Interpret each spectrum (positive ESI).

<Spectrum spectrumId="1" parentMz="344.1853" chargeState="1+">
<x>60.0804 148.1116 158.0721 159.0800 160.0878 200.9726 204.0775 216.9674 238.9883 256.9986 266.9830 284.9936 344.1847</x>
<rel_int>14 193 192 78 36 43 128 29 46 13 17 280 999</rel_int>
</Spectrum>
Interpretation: Small ions: 148.1116 C10H14N+, 60.0804 C3H10N+. Formula: undetermined. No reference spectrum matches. Retention time: 217 s.

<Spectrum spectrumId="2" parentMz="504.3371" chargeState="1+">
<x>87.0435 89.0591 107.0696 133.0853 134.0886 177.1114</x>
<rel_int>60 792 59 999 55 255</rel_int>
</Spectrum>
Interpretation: Tentatively CCOCCOCCOCCOCCOCCOCCOCCOCCOCCOCCO (C22H46O11, [M+NH4]+). Estimated probability 0.64. Retention time: 220 s.
Possible structures for C22H46O11 [M+NH4]+ (probability): CCOCCOCCOCCOCCOCCOCCOCCOCCOCCOCCO 0.64; OCCOCCOCCOCCOCCCCOCCOCCOCCOCCOCCO 0.03; none of these 0.33

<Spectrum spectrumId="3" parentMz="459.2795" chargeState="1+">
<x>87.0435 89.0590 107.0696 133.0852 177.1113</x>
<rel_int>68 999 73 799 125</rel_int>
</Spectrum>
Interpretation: Fragments: 133.0852 C6H13O3+, 89.0590 C4H9O2+. Likely decaethylene glycol, OCCOCCOCCOCCOCCOCCOCCOCCOCCOCCO (C20H42O11, [M+H]+). Likely class: Organooxygen compounds. Estimated probability 0.70. Retention time: 221 s.
Possible structures for C20H42O11 [M+H]+ (probability): decaethylene glycol, OCCOCCOCCOCCOCCOCCOCCOCCOCCOCCO 0.70; none of these 0.30

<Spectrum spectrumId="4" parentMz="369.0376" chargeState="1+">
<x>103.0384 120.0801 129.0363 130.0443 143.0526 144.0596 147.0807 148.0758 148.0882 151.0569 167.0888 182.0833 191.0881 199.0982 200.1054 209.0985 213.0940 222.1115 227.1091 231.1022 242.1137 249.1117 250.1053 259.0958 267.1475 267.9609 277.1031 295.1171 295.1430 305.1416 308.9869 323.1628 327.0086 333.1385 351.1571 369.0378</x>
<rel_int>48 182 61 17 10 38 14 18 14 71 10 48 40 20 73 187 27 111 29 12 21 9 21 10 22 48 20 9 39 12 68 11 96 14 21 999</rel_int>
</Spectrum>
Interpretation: Small ions: 120.0801 C8H10N+, 103.0384 C4H7O3+. Formula: undetermined. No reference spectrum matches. Retention time: 227 s.

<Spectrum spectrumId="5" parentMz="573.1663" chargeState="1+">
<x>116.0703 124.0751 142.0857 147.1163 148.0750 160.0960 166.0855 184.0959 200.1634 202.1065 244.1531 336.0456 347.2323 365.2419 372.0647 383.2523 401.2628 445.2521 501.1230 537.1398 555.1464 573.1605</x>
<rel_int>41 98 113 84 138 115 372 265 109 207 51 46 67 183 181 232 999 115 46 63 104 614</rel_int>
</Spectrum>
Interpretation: Small ions: 166.0855 C9H12NO2+, 160.0960 C7H14NO3+, 147.1163 C11H15+, 142.0857 C7H12NO2+, 124.0751 C7H10NO+. Formula: undetermined. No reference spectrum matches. Retention time: 234 s.

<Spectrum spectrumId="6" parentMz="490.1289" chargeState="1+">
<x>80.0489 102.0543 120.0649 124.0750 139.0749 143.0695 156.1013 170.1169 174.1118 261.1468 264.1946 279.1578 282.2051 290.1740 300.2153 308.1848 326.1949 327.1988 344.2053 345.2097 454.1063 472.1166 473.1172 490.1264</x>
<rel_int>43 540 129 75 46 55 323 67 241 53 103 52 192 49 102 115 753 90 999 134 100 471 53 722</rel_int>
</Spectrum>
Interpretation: Losses from the precursor: H2O to 472.1166, 2 H2O to 454.1063. Small ions: 174.1118 C8H16NO3+, 170.1169 C9H16NO2+, 156.1013 C8H14NO2+, 143.0695 C7H11O3+, 124.0750 C7H10NO+, 120.0649 C4H10NO3+, 102.0543 C4H8NO2+. Formula: undetermined. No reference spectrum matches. Retention time: 236 s.

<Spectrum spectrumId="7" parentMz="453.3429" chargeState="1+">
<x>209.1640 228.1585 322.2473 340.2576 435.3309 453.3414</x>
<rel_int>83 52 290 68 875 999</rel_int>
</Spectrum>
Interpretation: Losses from the precursor: H2O to 435.3309. Tentatively O=C1CCCCCNC(=O)CCCCCNC(=O)CCCCCNC(=O)CCCCCN1 (C24H44N4O4, [M+H]+). Estimated probability 0.65. Retention time: 236 s.
Possible structures for C24H44N4O4 [M+H]+ (probability): O=C1CCCCCNC(=O)CCCCCNC(=O)CCCCCNC(=O)CCCCCN1 0.65; none of these 0.35

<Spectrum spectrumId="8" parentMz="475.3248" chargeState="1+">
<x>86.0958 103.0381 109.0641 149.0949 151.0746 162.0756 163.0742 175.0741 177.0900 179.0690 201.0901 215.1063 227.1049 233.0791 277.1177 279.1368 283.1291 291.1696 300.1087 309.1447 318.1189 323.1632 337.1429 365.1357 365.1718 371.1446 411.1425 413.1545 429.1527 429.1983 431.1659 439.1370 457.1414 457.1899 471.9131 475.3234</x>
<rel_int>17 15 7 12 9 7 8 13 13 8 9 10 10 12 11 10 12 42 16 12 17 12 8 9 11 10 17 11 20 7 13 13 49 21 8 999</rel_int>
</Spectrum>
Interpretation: Composition C24H44N4NaO4+; not identified further. Another ion of the same compound would help confirm this. Retention time: 237 s.

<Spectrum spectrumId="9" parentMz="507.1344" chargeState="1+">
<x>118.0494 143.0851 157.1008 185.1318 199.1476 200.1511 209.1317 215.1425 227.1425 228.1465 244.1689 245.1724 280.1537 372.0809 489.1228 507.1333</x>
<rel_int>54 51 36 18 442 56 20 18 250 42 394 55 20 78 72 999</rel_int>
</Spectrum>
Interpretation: Losses from the precursor: H2O to 489.1228. Small ions: 157.1008 C12H13+, 143.0851 C11H11+, 118.0494 C4H8NO3+. Formula: undetermined. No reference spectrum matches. Retention time: 237 s.

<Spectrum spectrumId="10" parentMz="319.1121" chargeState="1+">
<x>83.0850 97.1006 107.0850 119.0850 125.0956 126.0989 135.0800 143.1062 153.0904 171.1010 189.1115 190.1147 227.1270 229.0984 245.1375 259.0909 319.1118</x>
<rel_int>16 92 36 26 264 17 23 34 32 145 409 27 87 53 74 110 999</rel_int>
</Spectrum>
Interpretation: Losses from the precursor: C2H4O2 to 259.0909. Small ions: 153.0904 C9H13O2+, 135.0800 C9H11O+, 125.0956 C8H13O+, 119.0850 C9H11+, 107.0850 C8H11+, 97.1006 C7H13+. Formula: undetermined. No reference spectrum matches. Retention time: 238 s.

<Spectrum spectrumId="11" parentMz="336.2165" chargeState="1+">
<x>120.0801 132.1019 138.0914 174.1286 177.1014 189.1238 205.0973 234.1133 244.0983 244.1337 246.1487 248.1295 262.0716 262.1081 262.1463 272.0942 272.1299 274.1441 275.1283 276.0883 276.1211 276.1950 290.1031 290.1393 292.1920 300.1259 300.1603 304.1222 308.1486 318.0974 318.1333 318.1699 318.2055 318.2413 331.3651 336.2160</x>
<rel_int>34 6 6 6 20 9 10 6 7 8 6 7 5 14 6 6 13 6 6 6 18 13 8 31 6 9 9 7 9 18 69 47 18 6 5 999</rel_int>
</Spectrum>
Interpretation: Reads as calcium adduct ion (CaC13H34N3O4+). Estimated probability 0.62. Retention time: 238 s.

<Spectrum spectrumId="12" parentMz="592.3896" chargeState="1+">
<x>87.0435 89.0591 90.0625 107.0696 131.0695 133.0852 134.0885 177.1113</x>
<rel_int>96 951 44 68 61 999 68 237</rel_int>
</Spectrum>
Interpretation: Main product ions: 133.0852 C6H13O3+, 89.0591 C4H9O2+. C26H58NO13+; most likely C26H54O13 as [M+NH4]+. No structure assigned. Likely class: Organooxygen compounds. Estimated probability 0.77. Retention time: 241 s.
Possible structures for C26H54O13 [M+NH4]+ (probability): CCOCCOCCOCCOCCOCCOCCOCCOCCOCCOCCOCCOCCO 0.43; OCCOCCOCCOCCOCCOCCCCOCCOCCOCCOCCOCCOCCO 0.05; none of these 0.52

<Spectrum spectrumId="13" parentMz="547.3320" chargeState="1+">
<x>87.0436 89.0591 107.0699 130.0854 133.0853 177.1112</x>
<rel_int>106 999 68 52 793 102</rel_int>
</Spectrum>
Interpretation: Likely dodecaethylene glycol, OCCOCCOCCOCCOCCOCCOCCOCCOCCOCCOCCOCCO (C24H50O13, [M+H]+). Likely class: Organooxygen compounds. Estimated probability 0.84. Retention time: 242 s.
Possible structures for C24H50O13 [M+H]+ (probability): dodecaethylene glycol, OCCOCCOCCOCCOCCOCCOCCOCCOCCOCCOCCOCCO 0.84; none of these 0.16

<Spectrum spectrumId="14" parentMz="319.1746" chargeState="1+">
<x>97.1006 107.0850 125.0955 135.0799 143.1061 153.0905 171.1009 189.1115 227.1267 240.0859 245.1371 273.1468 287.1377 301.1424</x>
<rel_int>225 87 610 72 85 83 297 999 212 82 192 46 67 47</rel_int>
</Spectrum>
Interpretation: Assigned ions: 189.1115 C9H17O4+, 171.1009 C9H15O3+, 125.0955 C8H13O+. Ion formula probably C15H27O7+. Retention time: 249 s.

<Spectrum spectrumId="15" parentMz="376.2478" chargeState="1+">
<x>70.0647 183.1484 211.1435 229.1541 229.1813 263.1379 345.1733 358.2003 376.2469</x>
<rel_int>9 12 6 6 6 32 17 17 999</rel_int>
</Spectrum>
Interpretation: Ion formula probably C22H34NO4+. A better scan would help confirm this. Retention time: 252 s.

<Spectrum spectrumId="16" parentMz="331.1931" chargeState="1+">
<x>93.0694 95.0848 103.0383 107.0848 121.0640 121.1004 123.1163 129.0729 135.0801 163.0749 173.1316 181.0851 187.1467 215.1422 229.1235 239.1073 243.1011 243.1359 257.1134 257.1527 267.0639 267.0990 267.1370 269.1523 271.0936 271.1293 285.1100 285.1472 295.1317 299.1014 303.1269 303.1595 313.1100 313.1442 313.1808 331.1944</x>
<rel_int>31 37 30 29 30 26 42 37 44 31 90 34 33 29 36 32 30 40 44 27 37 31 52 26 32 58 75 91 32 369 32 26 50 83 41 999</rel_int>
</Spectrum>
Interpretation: Losses from the precursor: H2O to 313.1808. Small ions: 173.1316 C13H17+, 123.1163 C9H15+, 121.1004 C9H13+, 121.0640 C8H9O+, 107.0848 C8H11+, 103.0383 C4H7O3+, 95.0848 C7H11+, 93.0694 C7H9+. Formula: undetermined. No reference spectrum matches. Retention time: 254 s.

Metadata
Source given for the study: environmental samples
Mass spectrometer: LTQ Orbitrap Elite
This injection: material: seawater or river water; setting: surf zone; method: LC-MS/MS positive mode, LTQ Orbitrap Elite; latitude and longitude as deposited: 32.87 N, 117.26 W; extract: PPL solid-phase extraction
Title: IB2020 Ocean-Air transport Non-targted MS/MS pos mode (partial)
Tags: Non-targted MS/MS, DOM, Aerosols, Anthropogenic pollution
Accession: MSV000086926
